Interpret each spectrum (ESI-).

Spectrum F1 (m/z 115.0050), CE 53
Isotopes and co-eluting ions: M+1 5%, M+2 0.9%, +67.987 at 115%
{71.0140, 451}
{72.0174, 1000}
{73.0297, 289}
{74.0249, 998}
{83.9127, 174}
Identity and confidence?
Low-mass fragments fit 71.0140 C3H3O2-. Elutes at 2.3 min.

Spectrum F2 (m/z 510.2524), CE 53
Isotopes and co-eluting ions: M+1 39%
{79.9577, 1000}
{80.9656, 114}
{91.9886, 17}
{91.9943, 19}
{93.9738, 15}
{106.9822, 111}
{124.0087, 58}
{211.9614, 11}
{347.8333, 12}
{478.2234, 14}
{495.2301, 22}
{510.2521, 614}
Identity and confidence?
Ion formula probably C26H40NO7S-. Class: Steroids and steroid derivatives. Elutes at 2.5 min.

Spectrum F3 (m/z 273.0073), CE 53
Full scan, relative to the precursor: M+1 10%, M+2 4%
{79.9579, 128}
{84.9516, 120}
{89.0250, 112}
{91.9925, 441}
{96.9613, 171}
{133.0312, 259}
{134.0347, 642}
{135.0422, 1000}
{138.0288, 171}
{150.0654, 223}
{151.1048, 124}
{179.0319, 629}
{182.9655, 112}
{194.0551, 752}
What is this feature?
Ion formula probably C10H9O7S-. Much of the strong signal is not assigned to this ion. Elutes at 2.7 min.

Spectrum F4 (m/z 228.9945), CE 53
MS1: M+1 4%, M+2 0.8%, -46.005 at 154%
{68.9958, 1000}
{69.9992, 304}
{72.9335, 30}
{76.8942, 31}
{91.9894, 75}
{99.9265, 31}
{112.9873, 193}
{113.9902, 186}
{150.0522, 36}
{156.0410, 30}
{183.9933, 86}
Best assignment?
Ion formula C4H3F6O4-; adduct and structure open. Class: Organooxygen compounds. This scan alone may not settle the call. Elutes at 2.7 min.

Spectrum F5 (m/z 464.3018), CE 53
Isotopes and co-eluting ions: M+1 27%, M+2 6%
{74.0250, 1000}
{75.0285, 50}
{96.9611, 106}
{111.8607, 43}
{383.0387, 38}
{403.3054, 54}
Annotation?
[M-H]- of C26H43NO6; probably glycocholic acid, CC(CCC(=O)NCC(=O)O)C1CCC2C3C(O)CC4CC(O)CCC4(C)C3CC(O)C12C or a near isomer. Class: Steroids and steroid derivatives. Elutes at 2.7 min.
Possible structures for C26H43NO6 [M-H]- (probability): 0.08 glycohyocholic acid, CC(CCC(=O)NCC(=O)O)C1CCC2C3C(O)C(O)C4CC(O)CCC4(C)C3CCC12C; 0.05 glycocholic acid, CC(CCC(=O)NCC(=O)O)C1CCC2C3C(O)CC4CC(O)CCC4(C)C3CC(O)C12C; 0.04 CC(CCC(=O)NCC(=O)O)C1CCC2C3CC(O)C4CC(O)CCC4(C)C3CC(O)C12C; 0.03 CC(CCC(=O)NCC(=O)O)C1CCC2C3(O)CCC4CC(O)CCC4(C)C3CC(O)C12C; 0.80 not listed

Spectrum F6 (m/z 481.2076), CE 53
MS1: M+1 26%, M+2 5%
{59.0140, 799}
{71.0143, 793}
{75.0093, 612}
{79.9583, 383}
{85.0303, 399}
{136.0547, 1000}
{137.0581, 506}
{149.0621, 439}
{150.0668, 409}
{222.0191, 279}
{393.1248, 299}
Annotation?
Ion formula probably C24H33O10-. This scan alone may not settle the call. Elutes at 2.9 min.

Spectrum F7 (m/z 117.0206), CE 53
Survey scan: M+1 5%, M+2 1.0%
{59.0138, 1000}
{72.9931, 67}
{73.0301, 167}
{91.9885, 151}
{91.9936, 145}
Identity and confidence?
Precursor loses CO2 to 73.0301. Low-mass fragments fit 73.0301 C3H5O2-, 72.9931 C2HO3-, 59.0138 C2H3O2-. Elutes at 2.9 min.

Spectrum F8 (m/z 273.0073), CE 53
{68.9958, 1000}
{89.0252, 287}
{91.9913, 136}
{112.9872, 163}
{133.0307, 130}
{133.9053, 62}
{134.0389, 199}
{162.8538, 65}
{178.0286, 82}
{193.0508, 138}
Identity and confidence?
Likely formula C10H10O7S ([M-H]-, ion C10H9O7S-). Much of the strong signal is not assigned to this ion. The spectrum may be mixed. Elutes at 2.9 min.

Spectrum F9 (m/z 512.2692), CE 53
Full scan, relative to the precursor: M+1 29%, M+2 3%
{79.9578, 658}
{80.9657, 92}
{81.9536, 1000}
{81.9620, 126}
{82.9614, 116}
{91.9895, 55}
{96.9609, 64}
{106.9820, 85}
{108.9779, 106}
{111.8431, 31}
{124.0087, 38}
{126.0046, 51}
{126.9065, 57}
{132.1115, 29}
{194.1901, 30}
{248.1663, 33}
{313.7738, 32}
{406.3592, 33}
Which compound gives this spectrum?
Likely formula C26H43NO7S ([M-H]-, ion C26H42NO7S-). Much of the strong signal is not assigned to this ion. Elutes at 3.1 min.

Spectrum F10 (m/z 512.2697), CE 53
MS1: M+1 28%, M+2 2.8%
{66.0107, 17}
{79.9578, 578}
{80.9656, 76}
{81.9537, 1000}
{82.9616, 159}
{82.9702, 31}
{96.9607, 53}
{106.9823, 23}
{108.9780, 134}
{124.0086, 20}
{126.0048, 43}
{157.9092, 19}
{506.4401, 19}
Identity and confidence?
Likely formula C26H43NO7S ([M-H]-, ion C26H42NO7S-). Much of the strong signal is not assigned to this ion. Elutes at 3.2 min.

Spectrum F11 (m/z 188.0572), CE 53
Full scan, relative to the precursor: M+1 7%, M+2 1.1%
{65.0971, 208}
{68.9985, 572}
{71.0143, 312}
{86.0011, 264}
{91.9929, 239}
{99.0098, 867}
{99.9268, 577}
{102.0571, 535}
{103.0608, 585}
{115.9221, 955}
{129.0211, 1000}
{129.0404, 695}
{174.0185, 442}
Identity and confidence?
Precursor loses C3H2O3 to 102.0571. Low-mass fragments fit 71.0143 C3H3O2-. Elutes at 3.4 min.

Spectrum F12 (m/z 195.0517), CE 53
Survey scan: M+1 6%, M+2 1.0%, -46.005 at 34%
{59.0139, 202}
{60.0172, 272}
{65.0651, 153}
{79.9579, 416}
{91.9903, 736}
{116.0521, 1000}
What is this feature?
Ion formula probably C6H11O7-. This scan alone may not settle the call. Much of the strong signal is not assigned to this ion. Elutes at 3.5 min.

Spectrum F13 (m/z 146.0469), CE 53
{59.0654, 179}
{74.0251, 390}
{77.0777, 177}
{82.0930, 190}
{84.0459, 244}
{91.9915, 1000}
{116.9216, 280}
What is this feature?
Low-mass fragments fit 84.0459 C4H6NO-, 74.0251 C2H4NO2-. The spectrum may be mixed. Elutes at 3.8 min.

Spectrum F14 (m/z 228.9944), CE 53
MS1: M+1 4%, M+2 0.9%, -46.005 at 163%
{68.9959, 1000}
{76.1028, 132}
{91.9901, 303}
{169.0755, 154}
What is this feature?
Ion formula C4H3F6O4-; adduct and structure open. Class: Organooxygen compounds. This scan alone may not settle the call. Elutes at 4.0 min.

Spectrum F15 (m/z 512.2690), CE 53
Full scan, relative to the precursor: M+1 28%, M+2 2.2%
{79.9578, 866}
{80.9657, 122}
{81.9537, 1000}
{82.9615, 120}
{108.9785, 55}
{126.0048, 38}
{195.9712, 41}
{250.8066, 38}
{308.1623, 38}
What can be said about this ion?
Likely formula C26H43NO7S ([M-H]-, ion C26H42NO7S-). Much of the strong signal is not assigned to this ion. Elutes at 4.2 min.

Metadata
Instrument: Thermo Q Exactive Orbitrap
Study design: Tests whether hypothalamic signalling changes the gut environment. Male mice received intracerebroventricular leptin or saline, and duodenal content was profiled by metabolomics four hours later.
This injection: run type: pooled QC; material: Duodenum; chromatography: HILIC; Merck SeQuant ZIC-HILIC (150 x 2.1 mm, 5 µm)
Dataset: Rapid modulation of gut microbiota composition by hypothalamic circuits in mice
